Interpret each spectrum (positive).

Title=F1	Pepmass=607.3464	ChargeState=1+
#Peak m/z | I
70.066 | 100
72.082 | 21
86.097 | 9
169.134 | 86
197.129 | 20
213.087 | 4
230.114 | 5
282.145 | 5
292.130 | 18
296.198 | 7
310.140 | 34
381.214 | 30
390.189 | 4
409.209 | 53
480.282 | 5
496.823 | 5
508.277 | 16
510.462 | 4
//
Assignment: Best ion formula, uncertain: C29H47N6O8+. Confidence 0.68. Eluted at 12.8 min.
Assigned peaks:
- 508.277 C24H38N5O7+ loss of C5H9NO
- 480.282 C23H38N5O6+
- 409.209 C19H29N4O6+
- 390.189 C16H28N3O8+
- 381.214 C18H29N4O5+
- 310.140 C14H20N3O5+
- 296.198 C15H26N3O3+
- 292.130 C14H18N3O4+
- 282.145 C13H20N3O4+
- 230.114 C9H16N3O4+
- 197.129 C10H17N2O2+
- 169.134 C9H17N2O+
- 86.097 C5H12N+
- 72.082 C4H10N+
- 70.066 C4H8N+

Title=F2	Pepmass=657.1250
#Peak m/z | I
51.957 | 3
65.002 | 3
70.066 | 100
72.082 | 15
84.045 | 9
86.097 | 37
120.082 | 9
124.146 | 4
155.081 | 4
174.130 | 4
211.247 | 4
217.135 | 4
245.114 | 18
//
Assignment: By mass alone: 120.082 C8H10N+, 86.097 C5H12N+. Possible markers: 86.097 (leucine or isoleucine immonium). Eluted at 12.9 min.

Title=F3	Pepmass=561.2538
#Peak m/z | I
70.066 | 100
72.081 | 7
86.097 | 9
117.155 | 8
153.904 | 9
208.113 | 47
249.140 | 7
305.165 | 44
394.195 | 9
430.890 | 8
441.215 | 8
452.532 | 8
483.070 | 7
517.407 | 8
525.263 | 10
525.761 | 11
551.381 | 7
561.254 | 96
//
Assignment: By mass alone: 86.097 C5H12N+, 72.081 C4H10N+. Eluted at 12.9 min.

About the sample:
Source: Erwinia endophytica
Instrument: Q Exactive
Preparation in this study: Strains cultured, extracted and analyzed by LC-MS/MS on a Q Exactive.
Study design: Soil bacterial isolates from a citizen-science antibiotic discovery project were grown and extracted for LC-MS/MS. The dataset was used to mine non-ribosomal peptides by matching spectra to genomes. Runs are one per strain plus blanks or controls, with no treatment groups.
Strain: BSTT30
Dataset: Tiny Earth JGI strains Batch 1
Repository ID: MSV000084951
